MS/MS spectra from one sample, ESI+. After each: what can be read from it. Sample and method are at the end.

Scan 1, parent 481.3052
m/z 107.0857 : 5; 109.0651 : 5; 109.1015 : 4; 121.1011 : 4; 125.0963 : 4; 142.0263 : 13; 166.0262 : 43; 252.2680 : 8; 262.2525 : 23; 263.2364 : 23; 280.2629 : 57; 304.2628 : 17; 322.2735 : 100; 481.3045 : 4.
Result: Not annotated. Retention time: 4.4 min.

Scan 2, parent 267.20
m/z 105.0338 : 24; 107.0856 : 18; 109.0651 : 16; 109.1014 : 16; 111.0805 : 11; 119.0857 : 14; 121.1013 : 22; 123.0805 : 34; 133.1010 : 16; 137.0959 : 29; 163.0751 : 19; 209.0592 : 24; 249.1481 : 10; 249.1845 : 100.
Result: Not annotated. Retention time: 4.4 min.

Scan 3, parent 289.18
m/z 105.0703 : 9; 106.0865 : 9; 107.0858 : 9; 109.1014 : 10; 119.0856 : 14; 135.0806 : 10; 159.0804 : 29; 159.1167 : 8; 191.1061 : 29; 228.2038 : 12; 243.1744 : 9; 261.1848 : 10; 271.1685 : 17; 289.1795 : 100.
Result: Small ions: 159.1167 C12H15+, 135.0806 C9H11O+, 119.0856 C9H11+, 109.1014 C8H13+, 107.0858 C8H11+, 105.0703 C8H9+. Retention time: 4.3 min.

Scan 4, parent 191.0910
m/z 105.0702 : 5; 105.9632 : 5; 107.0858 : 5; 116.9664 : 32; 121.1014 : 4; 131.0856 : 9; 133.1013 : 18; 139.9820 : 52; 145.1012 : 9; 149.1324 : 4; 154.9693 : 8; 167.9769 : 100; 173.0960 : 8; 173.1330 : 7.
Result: Small ions: 133.1013 C10H13+. Retention time: 4.3 min.

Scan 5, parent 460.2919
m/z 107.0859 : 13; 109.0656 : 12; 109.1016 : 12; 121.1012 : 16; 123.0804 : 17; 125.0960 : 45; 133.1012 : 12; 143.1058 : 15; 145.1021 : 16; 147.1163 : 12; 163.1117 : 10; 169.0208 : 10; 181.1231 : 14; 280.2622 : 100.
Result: Small ions: 163.1117 C11H15O+, 147.1163 C11H15+, 133.1012 C10H13+, 125.0960 C8H13O+, 123.0804 C8H11O+, 109.1016 C8H13+, 107.0859 C8H11+. Retention time: 4.4 min.

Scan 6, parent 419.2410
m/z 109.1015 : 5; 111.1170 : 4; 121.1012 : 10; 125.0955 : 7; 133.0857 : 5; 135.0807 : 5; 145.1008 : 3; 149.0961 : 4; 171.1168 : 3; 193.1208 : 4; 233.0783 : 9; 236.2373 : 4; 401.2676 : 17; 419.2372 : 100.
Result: Small ions: 171.1168 C13H15+, 149.0961 C10H13O+, 145.1008 C11H13+, 135.0807 C9H11O+, 133.0857 C6H13O3+, 111.1170 C8H15+, 109.1015 C8H13+. Often a marker: 133.0857 (polyethylene glycol unit); isomers are possible. Retention time: 4.4 min.

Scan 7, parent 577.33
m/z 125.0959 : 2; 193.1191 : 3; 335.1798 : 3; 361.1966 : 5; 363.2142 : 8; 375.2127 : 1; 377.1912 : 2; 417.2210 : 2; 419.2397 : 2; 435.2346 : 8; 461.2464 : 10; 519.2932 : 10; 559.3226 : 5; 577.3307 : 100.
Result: Small ions: 125.0959 C8H13O+. Retention time: 4.3 min.

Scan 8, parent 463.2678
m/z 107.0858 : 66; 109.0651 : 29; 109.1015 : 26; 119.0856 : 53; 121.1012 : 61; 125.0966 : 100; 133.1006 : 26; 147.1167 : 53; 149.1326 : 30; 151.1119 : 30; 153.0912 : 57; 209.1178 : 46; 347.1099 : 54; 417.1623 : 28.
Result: Small ions: 151.1119 C10H15O+, 149.1326 C11H17+, 147.1167 C11H15+, 133.1006 C10H13+, 125.0966 C8H13O+, 119.0856 C9H11+, 109.1015 C8H13+, 109.0651 C7H9O+, 107.0858 C8H11+. Retention time: 4.3 min.

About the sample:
Organisms in the study include: Homo sapiens, Felis catus
MS platform: qExactive
Study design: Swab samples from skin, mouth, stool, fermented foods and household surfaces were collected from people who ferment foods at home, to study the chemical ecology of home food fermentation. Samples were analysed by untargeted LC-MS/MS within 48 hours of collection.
Extract: 70% methanol swab extract
Method: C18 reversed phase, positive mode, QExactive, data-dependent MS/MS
Title: Fermentation Festival Samples GNPS
MassIVE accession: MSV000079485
